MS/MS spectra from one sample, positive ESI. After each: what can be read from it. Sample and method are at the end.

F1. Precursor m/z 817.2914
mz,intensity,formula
109.0292,3,
121.0287,5,C7H5O2+
127.0399,7,C6H7O3+
140.0703,11,
151.0402,3,
175.0390,13,C10H7O3+
177.0540,15,C10H9O3+
181.0511,4,
185.0440,3,
205.0473,54,C9H10NaO4+
206.0527,4,
207.0651,29,C11H11O4+
218.0570,3,
232.0705,45,C11H13NaO4+•
233.0774,3,
245.0810,3,
315.0544,7,
316.0541,3,
316.0872,9,
351.1111,6,
410.1396,6,
415.1444,6,
429.0957,5,
429.1515,94,C21H26NaO8+
430.1564,21,
577.1984,3,
607.2220,3,
817.2886,100,C38H50NaO18+ precursor
Result: C38H50NaO18+; most likely C38H50O18 as [M+Na]+. No structure assigned. Confidence 0.85. It comes off at 157 s.
Ranked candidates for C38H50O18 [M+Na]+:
COc1cc(C(O)C(CO)Oc2c(OC)cc(C(O)C(CO)Oc3c(OC)cc(C=CCO)cc3OC)cc2OC)ccc1OC1OC(CO)C(O)C(O)C1O (in silico) 0.12
none of these 0.88

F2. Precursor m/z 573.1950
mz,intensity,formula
107.0503,7,
145.0624,6,C8H10NaO+
161.0596,17,C10H9O2+
167.0702,100,C9H11O3+
168.0744,11,
175.0753,26,C11H11O2+
184.0518,6,
187.0754,31,C12H11O2+
191.0728,8,
199.0754,9,C13H11O2+
203.0526,22,C6H12NaO6+
211.0759,41,C14H11O2+
211.0990,10,
281.1174,11,C18H17O3+
289.0899,6,C10H18NaO8+
309.1117,11,C19H17O4+
321.1176,8,C13H21O9+
341.1380,21,C20H21O5+
344.1022,11,
345.1142,7,C13H22NaO9+
353.1432,9,
363.1201,19,C20H20NaO5+
364.1301,6,
375.1210,14,C21H20NaO5+
393.1314,15,C21H22NaO6+
395.1465,12,C21H24NaO6+
554.1453,8,
573.1966,78,C27H34NaO12+ precursor
Result: C27H34NaO12+; most likely C27H34O12 as [M+Na]+. No structure assigned. Likely class: 2-arylbenzofuran flavonoids. Confidence 0.88. It comes off at 157 s.
Ranked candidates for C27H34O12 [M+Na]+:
COc1cc(C2Oc3c(OC)cc(C=CCOC4OC(CO)C(O)C(O)C4O)cc3C2CO)cc(OC)c1O (in silico) 0.11
none of these 0.89

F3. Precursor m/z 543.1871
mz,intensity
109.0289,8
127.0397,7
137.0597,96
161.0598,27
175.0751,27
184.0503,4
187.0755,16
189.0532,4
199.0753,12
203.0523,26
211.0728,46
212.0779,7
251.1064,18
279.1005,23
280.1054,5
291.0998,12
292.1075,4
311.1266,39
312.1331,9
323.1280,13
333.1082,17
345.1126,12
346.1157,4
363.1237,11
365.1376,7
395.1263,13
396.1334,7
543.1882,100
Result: Precursor loses C6H12O6 to 363.1237. Fragments with one fitting formula: 127.0397 C6H7O3+, 109.0289 C6H5O2+. It comes off at 158 s.

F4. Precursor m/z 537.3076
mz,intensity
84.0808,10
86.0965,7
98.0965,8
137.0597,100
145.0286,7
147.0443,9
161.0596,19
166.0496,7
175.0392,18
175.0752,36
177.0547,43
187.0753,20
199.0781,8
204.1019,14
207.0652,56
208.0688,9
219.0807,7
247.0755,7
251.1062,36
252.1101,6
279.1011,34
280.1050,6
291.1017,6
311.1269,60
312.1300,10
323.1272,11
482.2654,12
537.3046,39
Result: Fragments with one fitting formula: 98.0965 C6H12N+, 86.0965 C5H12N+, 84.0808 C5H10N+. Formula candidates: C30H41N4O5+ (score 0.08, explains 90%). It comes off at 158 s.

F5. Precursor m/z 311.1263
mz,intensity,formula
85.0292,7,C4H5O2+
97.0291,3,
107.0500,3,
133.0663,9,
137.0597,68,C8H9O2+
138.0646,6,
151.0409,32,
161.0597,19,C10H9O2+
178.0523,7,
187.0753,26,C12H11O2+
191.0856,22,C15H11+
219.0807,45,C16H11O+ (C3H8O3 lost)
220.0887,12,C16H12O+•
236.0859,6,
247.0748,25,C17H11O2+ (C2H8O2 lost)
248.0837,8,
248.9042,10,
251.0825,4,
251.1063,100,C17H15O2+ (C2H4O2 lost)
252.1093,26,
253.0890,3,
264.0815,9,
266.9146,6,
279.0718,4,
279.1006,50,C18H15O3+ (CH4O lost)
280.1057,16,
281.0843,6,
296.1081,8,
Result: Tentative composition C19H19O4+. A better scan would help confirm this. Confidence 0.71. It comes off at 159 s.

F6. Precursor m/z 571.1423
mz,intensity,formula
167.0728,3,
325.0375,4,C8H14NaO12+
377.0683,3,
408.0893,10,
437.0877,5,C23H17O9+
449.0828,6,C22H18NaO9+
461.0866,5,
463.1002,5,
467.0948,7,
475.1023,7,
479.0943,12,C23H20NaO10+ (C3H8O3 lost)
480.1045,4,
481.1102,5,C23H22NaO10+ (C3H6O3 lost)
491.1052,4,
493.1101,14,C24H22NaO10+ (C2H6O3 lost)
494.1141,5,
497.1038,9,C23H22NaO11+ (C3H6O2 lost)
499.1056,5,
511.1215,5,C24H24NaO11+ (C2H4O2 lost)
517.1109,18,
518.1142,7,
535.1208,35,
536.1255,12,
553.0513,4,
553.1310,94,C26H26NaO12+ (H2O lost)
554.1351,38,
555.1385,6,
571.1419,100,C26H28NaO13+ precursor
Result: The ion is C26H28NaO13+. Likely class: Flavonoids. Confidence 0.99. It comes off at 160 s.

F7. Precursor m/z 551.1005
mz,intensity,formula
81.0336,4,C5H5O+
85.0285,10,C4H5O2+
97.0285,4,
109.0284,6,C6H5O2+
127.0388,10,C6H7O3+
159.0288,6,C6H7O5+
163.0389,7,C9H7O3+
166.0498,8,
303.0167,5,
303.0491,100,C15H11O7+
304.0524,19,
338.0731,5,
350.0740,5,
380.0845,8,
392.0844,5,
394.0996,3,
406.1002,6,
410.0948,5,
424.1100,4,
434.0952,5,
452.1054,4,
460.1100,5,
470.1152,4,
478.1208,4,
496.1314,13,
497.1342,6,
514.1416,9,
515.1450,5,
Result: [M+H]+ of C24H22O15; a weak lead is Quercetin 3-O-malonylglucoside, O=C(O)CC(=O)OCC1OC(Oc2c(-c3ccc(O)c(O)c3)oc3cc(O)cc(O)c3c2=O)C(O)C(O)C1O or something close to it. A better scan would help confirm this. Confidence 0.55. It comes off at 160 s.
Ranked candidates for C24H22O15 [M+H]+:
Quercetin 3-O-malonylglucoside, O=C(O)CC(=O)OCC1OC(Oc2c(-c3ccc(O)c(O)c3)oc3cc(O)cc(O)c3c2=O)C(O)C(O)C1O 0.55
none of these 0.45

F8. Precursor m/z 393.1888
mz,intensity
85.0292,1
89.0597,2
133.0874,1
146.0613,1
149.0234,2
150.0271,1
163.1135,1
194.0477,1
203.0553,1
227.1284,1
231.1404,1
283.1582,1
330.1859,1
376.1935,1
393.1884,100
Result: Tentative composition C21H29O7+. A better scan would help confirm this. It comes off at 161 s.

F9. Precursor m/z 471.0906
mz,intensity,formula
84.0449,1,
85.0290,1,C4H5O2+
112.0401,1,
120.0815,1,
127.0401,1,
130.0498,15,
140.0696,1,
160.0566,1,
167.0174,1,
185.0419,13,C6H10NaO5+
192.0806,1,
197.0653,3,C6H13O7+
223.0800,1,
248.0693,1,
308.0277,11,C15H9NaO6+•
309.0364,23,C15H10NaO6+
310.0422,2,
321.0406,3,
340.1919,1,
343.1374,4,
349.0358,1,
381.0635,2,
435.0765,4,
443.1376,2,
453.0787,9,C21H18NaO10+ (H2O lost)
454.0887,1,
455.0892,1,
471.0897,100,C21H20NaO11+ precursor
Result: [M+Na]+ of C21H20O11; a weak lead is Kaempferol-3-O-glucoside, O=c1c(OC2OC(CO)C(O)C(O)C2O)c(-c2ccc(O)cc2)oc2cc(O)cc(O)c12 or something close to it. Likely class: Flavonoids. Confidence 0.68. It comes off at 164 s.
Ranked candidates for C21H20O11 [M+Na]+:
Kaempferol-3-O-glucoside, O=c1c(OC2OC(CO)C(O)C(O)C2O)c(-c2ccc(O)cc2)oc2cc(O)cc(O)c12 0.68
kaempferol 3-O-glucofuranoside, O=c1c(OC2OC(C(O)CO)C(O)C2O)c(-c2ccc(O)cc2)oc2cc(O)cc(O)c12 0.09
none of these 0.23

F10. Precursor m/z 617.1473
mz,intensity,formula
85.0284,4,C4H5O2+
140.0682,4,
308.0283,3,
309.0341,3,
321.0365,11,C16H10NaO6+
322.0412,3,
333.0362,13,C17H10NaO6+
334.0393,3,
349.0319,11,C17H10NaO7+
350.0376,5,
351.0470,11,C17H12NaO7+
352.0512,2,
363.0482,2,C18H12NaO7+
379.0424,7,C18H12NaO8+
380.0487,2,
381.0577,20,C18H14NaO8+
382.0612,4,
409.0532,3,C19H14NaO9+
435.0683,21,C21H16NaO9+
436.0720,6,
453.0789,58,C21H18NaO10+
454.0818,16,
471.0894,11,C21H20NaO11+
472.0925,3,
497.1042,4,C23H22NaO11+
599.1368,17,C27H28NaO14+ (H2O lost)
600.1399,7,
617.1472,100,C27H30NaO15+ precursor
Result: [M+Na]+ of C27H30O15; probably 2''-O-rhamnosylisoorietin, CC1OC(OC2C(c3c(O)cc4oc(-c5ccc(O)c(O)c5)cc(=O)c4c3O)OC(CO)C(O)C2O)C(O)C(O)C1O or a near isomer. Confidence 0.85. It comes off at 166 s.
Ranked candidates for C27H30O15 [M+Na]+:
2''-O-rhamnosylisoorietin, CC1OC(OC2C(c3c(O)cc4oc(-c5ccc(O)c(O)c5)cc(=O)c4c3O)OC(CO)C(O)C2O)C(O)C(O)C1O 0.33
Orientin 2''-O-rhamnoside, CC1OC(OC2C(c3c(O)cc(O)c4c(=O)cc(-c5ccc(O)c(O)c5)oc34)OC(CO)C(O)C2O)C(O)C(O)C1O 0.04
none of these 0.63

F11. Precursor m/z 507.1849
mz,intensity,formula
81.0341,2,
84.0813,2,
85.0289,2,
86.0972,5,
109.0293,2,
112.1132,6,
127.0401,2,
129.1401,10,
145.0295,2,
147.0450,2,
163.0411,7,
177.0546,22,C10H9O3+
178.0595,3,
203.0564,2,
249.1642,2,
285.0941,15,C11H18NaO7+
286.1015,4,
287.0724,10,C10H16NaO8+
303.0550,7,
329.0897,5,
347.0954,72,
348.1048,14,C14H20O10+•
364.1247,7,
435.1947,3,
445.1898,5,
447.3512,1,
507.1831,100,C23H32NaO11+ precursor
Result: Tentative composition C23H32NaO11+. Confidence 0.51. It comes off at 166 s.

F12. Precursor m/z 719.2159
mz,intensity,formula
85.0290,2,C4H5O2+
109.0290,2,C6H5O2+
140.0680,9,
147.0455,2,
167.0331,2,C8H7O4+
232.0701,11,C11H13NaO4+•
251.0730,2,C7H16NaO8+
261.0770,6,C14H13O5+
271.0454,2,C11H11O8+
299.0587,5,C7H16NaO11+
331.0843,2,
365.0840,13,C15H18NaO9+
366.0916,2,
385.0232,8,
389.0208,4,
401.0218,3,C11H13O16+
403.0323,12,C9H16NaO16+
413.0264,6,
413.0918,2,
431.0332,5,
469.0544,5,
481.1385,2,C15H29O17+
487.0540,10,
493.2878,6,
509.1263,21,
510.1358,3,
651.1337,2,
719.2150,100,C32H40NaO17+ precursor
Result: C32H40NaO17+; most likely C32H40O17 as [M+Na]+. No structure assigned. A better scan would help confirm this. Confidence 0.87. It comes off at 167 s.

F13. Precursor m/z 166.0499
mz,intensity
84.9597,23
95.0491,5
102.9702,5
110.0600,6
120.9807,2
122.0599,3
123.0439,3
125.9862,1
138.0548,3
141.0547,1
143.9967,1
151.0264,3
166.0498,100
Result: Reads as calcium adduct ion (CaC2H12N3O3+). Confidence 0.59. It comes off at 167 s.

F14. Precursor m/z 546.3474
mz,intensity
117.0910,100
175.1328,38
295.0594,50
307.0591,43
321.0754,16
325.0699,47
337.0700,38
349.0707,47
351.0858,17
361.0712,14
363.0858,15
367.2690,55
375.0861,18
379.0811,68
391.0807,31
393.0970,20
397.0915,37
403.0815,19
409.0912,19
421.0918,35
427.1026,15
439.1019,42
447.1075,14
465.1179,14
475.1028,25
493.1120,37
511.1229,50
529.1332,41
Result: Tentative composition C24H52NO12+. Much of the strong signal is not assigned to this ion. It comes off at 169 s.

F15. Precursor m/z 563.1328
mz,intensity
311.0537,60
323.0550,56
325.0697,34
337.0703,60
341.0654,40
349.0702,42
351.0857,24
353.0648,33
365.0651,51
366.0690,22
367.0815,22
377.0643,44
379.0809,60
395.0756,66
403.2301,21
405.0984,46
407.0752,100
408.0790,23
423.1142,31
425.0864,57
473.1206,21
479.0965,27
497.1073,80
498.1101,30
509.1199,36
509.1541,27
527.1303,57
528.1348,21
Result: Formula candidates: C25H27N2O11S+ (score 0.26, explains 100%). It comes off at 169 s.

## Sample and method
Sample origin: Zea mays
MS platform: Q-Exactive
Study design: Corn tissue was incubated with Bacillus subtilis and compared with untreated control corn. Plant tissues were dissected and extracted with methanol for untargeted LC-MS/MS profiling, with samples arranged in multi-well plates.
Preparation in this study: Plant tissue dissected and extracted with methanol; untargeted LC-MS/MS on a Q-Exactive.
Material: corn plant tissue
Extract: methanol
Treatment: untreated control
Project: Corn-Bacillus Interaction V
MassIVE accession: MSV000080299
